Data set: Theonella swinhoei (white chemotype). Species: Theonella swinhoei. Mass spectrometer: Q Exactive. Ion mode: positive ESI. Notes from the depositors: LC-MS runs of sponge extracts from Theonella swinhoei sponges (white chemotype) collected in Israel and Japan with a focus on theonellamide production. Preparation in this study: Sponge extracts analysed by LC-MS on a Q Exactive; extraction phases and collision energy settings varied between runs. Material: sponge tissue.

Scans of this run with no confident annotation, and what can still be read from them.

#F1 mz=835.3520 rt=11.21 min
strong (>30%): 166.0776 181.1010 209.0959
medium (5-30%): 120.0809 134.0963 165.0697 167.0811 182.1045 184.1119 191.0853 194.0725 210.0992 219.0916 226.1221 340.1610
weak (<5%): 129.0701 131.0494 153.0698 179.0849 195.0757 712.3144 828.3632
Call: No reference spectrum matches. No confident formula. Small ions: 134.0963 C9H12N+, 120.0809 C8H10N+.

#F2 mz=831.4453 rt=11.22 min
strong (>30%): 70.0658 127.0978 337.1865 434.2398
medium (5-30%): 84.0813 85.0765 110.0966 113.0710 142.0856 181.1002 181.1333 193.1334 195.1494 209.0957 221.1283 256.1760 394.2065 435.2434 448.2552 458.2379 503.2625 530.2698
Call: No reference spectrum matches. No confident formula. Small ions: 127.0978 C5H11N4+, 113.0710 C5H9N2O+, 110.0966 C7H12N+, 85.0765 C4H9N2+, 84.0813 C5H10N+, 70.0658 C4H8N+. Possible markers: 70.0658 (proline immonium).

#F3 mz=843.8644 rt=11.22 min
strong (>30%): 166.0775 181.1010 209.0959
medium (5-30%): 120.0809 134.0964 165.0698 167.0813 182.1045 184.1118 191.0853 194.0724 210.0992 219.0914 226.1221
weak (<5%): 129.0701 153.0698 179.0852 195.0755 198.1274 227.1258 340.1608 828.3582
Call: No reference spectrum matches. No confident formula. Small ions: 134.0964 C9H12N+, 120.0809 C8H10N+.

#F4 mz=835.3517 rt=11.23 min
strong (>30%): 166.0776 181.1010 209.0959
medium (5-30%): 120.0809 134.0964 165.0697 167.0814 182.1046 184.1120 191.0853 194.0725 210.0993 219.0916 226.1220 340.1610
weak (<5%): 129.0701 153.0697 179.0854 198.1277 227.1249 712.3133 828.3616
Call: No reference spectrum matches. No confident formula. Small ions: 134.0964 C9H12N+, 120.0809 C8H10N+.

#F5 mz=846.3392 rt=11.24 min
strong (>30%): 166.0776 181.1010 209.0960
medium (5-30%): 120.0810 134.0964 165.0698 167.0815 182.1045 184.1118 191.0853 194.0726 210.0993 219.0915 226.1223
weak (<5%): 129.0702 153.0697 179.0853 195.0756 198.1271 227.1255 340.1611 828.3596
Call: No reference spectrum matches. No confident formula. Small ions: 134.0964 C9H12N+, 120.0810 C8H10N+.

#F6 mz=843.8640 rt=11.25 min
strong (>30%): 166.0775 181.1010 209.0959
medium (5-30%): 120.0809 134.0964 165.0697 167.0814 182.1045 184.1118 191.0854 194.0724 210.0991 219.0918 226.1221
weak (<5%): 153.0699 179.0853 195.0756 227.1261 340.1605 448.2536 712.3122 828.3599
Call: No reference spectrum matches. No confident formula. Small ions: 134.0964 C9H12N+, 120.0809 C8H10N+.

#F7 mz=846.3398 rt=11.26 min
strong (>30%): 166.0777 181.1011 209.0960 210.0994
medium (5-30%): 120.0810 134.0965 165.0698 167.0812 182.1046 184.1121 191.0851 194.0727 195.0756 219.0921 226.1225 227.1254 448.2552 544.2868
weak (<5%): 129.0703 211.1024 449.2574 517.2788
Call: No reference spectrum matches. No confident formula. Small ions: 134.0965 C9H12N+, 120.0810 C8H10N+. Possible markers: 120.0810 (phenylalanine immonium).

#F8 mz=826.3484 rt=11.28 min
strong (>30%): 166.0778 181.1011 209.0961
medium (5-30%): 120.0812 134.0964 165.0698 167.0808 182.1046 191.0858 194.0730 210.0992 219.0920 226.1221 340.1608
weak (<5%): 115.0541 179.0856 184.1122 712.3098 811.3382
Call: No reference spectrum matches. No confident formula. Small ions: 134.0964 C9H12N+, 120.0812 C8H10N+.

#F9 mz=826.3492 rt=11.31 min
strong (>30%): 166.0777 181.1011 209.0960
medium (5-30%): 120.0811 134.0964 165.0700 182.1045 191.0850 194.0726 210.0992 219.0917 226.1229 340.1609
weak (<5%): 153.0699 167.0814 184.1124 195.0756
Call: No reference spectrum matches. No confident formula. Small ions: 134.0964 C9H12N+, 120.0811 C8H10N+.

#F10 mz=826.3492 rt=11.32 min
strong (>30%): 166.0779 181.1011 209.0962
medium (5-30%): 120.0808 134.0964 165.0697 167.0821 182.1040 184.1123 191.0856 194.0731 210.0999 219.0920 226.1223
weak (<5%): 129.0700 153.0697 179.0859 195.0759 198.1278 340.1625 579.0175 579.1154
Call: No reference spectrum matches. No confident formula. Small ions: 134.0964 C9H12N+, 120.0808 C8H10N+.

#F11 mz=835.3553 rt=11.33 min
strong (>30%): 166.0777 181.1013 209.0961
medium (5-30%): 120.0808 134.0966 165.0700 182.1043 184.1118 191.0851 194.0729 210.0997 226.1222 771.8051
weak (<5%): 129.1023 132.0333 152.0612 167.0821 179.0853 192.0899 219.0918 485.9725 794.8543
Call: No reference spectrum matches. No confident formula. Small ions: 134.0966 C9H12N+, 120.0808 C8H10N+. Possible markers: 120.0808 (phenylalanine immonium).

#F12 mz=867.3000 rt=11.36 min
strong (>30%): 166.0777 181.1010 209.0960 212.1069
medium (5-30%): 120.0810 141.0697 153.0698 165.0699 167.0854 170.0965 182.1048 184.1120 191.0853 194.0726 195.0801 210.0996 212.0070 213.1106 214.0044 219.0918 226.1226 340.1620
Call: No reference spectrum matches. No confident formula. Small ions: 170.0965 C12H12N+, 141.0697 C11H9+, 120.0810 C8H10N+. Possible markers: 120.0810 (phenylalanine immonium).

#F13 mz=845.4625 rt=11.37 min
strong (>30%): 70.0659 [C4H8N+] 127.0978 [C5H11N4+] 181.1011 [C14H13+] 209.0959 448.2553
medium (5-30%): 84.0812 [C5H10N+] 85.0765 [C4H9N2+] 86.0968 [C5H12N+] 110.0716 [C5H8N3+] 120.0810 [C8H10N+] 166.0775 [C13H10+•] 181.1334 [C10H17N2O+] 193.1334 [C11H17N2O+] 256.1765 [C9H20N8O+•] 351.2025 352.2055 408.2237 [C18H34NO9+] 449.2576 472.2571 493.2781 517.2752 544.2873
Call: Ion formula probably C38H61N12O10+.

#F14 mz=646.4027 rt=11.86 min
strong (>30%): 89.0601 [C4H9O2+] 215.1278 [C11H19O4+]
medium (5-30%): 92.1129 184.0749 188.0242 216.1306 500.6103 522.4919 530.3524 588.4446
Call: Ion C29H60NO14+, likely [M+NH4]+ of C29H56O14; structure open. This scan alone may not settle the call.
Structure candidates for C29H56O14 [M+NH4]+, most likely first: O=C(O)CCCCCCCC(=O)OCCOCCOCCOCCOCCOCCOCCOCCOCCOCCO (in silico) (13%) | other (87%)

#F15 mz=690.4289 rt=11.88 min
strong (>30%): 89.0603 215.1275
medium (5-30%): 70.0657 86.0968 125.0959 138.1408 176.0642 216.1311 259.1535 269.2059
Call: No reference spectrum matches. No confident formula. Small ions: 89.0603 C4H9O2+, 86.0968 C5H12N+, 70.0657 C4H8N+. Possible markers: 89.0603 (polyethylene glycol unit).

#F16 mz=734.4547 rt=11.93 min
strong (>30%): 215.1277 [C11H19O4+]
medium (5-30%): 89.0602 [C4H9O2+] 92.1129 125.0963 [C8H13O+] 133.0858 [C6H13O3+] 216.1320
weak (<5%): 67.9944 70.0660 87.0442 97.1016 [C7H13+] 98.1047 197.1161 259.1547 [C13H23O5+] 345.1458 365.9654
Call: Ion C33H68NO16+, likely [M+NH4]+ of C33H64O16; structure open.

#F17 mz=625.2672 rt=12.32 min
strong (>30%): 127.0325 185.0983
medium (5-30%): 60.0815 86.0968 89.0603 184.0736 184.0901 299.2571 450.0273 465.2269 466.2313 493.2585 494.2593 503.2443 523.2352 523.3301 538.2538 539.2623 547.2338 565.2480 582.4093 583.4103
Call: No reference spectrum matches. No confident formula. Small ions: 89.0603 C4H9O2+, 86.0968 C5H12N+, 60.0815 C3H10N+.

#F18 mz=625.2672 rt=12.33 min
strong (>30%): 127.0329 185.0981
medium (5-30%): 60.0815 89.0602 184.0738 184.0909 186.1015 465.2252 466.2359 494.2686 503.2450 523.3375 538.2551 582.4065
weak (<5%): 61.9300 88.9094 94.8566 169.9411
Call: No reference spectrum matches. No confident formula. Small ions: 89.0602 C4H9O2+, 60.0815 C3H10N+.

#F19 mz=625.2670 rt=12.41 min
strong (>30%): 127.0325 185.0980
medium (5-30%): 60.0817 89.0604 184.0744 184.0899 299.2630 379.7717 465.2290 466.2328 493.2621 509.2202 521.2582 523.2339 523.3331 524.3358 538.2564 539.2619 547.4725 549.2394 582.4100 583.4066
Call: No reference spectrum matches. No confident formula. Small ions: 89.0604 C4H9O2+, 60.0817 C3H10N+.

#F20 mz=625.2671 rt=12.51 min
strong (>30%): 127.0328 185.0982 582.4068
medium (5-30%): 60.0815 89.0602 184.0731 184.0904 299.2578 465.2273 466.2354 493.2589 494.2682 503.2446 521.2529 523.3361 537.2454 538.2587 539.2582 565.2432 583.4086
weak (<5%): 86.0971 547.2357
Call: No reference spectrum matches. No confident formula. Small ions: 89.0602 C4H9O2+, 60.0815 C3H10N+.

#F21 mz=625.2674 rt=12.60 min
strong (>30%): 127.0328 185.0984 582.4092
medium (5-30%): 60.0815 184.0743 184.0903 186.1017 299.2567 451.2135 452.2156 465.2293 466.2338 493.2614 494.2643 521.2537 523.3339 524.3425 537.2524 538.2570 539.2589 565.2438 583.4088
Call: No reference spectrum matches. No confident formula. Small ions: 60.0815 C3H10N+.

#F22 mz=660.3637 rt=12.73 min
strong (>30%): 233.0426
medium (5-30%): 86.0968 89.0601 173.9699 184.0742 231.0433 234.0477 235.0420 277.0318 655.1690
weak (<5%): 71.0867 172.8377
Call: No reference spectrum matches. Candidate ion formulas, none certain: C34H56NNaO8P+, score 0.12. Small ions: 89.0601 C4H9O2+, 86.0968 C5H12N+. Possible markers: 89.0601 (polyethylene glycol unit).
